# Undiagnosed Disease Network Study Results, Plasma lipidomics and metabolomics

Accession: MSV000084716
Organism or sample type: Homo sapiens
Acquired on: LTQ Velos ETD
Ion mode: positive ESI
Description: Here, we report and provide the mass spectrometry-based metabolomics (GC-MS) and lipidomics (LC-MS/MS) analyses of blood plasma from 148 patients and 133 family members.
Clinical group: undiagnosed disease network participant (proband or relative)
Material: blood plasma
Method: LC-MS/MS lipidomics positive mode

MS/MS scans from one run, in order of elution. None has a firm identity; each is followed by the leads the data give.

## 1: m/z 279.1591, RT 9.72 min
149.0235	999	C8H5O3+
Interpretation: Tentatively Dibutyl phthalate, CCCCOC(=O)c1ccccc1C(=O)OCCCC or a related isomer (C16H22O4, [M+H]+). Class: Benzene and substituted derivatives.
Candidates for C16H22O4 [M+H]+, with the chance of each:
- Dibutyl phthalate, CCCCOC(=O)c1ccccc1C(=O)OCCCC: 51%
- Diisobutyl phthalate, CC(C)COC(=O)c1ccccc1C(=O)OCC(C)C: 7%
- MEHP, CCCCC(CC)COC(=O)c1ccccc1C(=O)O: 5%
- something else: 37%

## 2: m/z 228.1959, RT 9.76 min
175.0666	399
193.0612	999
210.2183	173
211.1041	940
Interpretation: Tentative composition C13H26NO2+. A better scan would help confirm this. Much of the strong signal is not assigned to this ion.

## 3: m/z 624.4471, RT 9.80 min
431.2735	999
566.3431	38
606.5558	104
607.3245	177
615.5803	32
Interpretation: Ion formula C35H62NO8+; adduct and structure open. A better scan would help confirm this. Much of the strong signal is not assigned to this ion.

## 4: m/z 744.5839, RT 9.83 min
97.1010	82	C7H13+
111.1170	31
117.0910	106	C6H13O2+
131.0704	46	C6H11O3+
133.0860	999	C6H13O3+
175.0966	37
177.1123	260	C8H17O4+
184.0740	36
Interpretation: Tentatively CCCCCCCCCCCCCCCCOCCOCCOCCOCCOCCOCCOCCOCCOCCOCCOCCO or a related isomer (C38H78O12, [M+NH4]+). Class: Organooxygen compounds.
Candidates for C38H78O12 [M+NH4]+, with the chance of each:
- CCCCCCCCCCCCCCCCOCCOCCOCCOCCOCCOCCOCCOCCOCCOCCOCCO: 62%
- something else: 38%

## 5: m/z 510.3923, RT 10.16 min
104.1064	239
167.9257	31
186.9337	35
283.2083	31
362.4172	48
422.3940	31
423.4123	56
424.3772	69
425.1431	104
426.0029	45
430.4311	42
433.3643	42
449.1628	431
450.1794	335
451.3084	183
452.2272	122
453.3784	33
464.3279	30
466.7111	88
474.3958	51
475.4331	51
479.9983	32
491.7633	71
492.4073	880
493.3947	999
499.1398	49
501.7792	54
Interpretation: Tentative composition C26H57NO6P+. Much of the strong signal is not assigned to this ion.

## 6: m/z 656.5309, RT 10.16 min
97.1012	50	C7H13+
117.0908	89	C6H13O2+
131.0704	37
133.0859	999
177.1120	280
221.1389	37
313.3101	35
Interpretation: Tentatively CCCCCCCCCCCCCCCCOCCOCCOCCOCCOCCOCCOCCOCCOCCO or a related isomer (C34H70O10, [M+NH4]+).
Candidates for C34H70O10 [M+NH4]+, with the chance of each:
- CCCCCCCCCCCCCCCCOCCOCCOCCOCCOCCOCCOCCOCCOCCO: 63%
- something else: 37%

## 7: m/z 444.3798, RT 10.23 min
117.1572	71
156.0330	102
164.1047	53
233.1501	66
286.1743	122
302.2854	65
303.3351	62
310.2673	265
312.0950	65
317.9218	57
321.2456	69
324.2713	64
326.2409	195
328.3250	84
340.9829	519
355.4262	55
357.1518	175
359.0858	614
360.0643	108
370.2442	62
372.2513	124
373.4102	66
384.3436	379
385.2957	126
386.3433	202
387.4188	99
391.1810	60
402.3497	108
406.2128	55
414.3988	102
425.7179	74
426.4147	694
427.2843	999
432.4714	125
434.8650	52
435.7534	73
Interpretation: Likely siloxane background ion. A better scan would help confirm this.

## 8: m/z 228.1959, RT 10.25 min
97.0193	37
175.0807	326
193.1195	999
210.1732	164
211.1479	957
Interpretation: Tentative composition C13H26NO2+. A better scan would help confirm this. Much of the strong signal is not assigned to this ion.
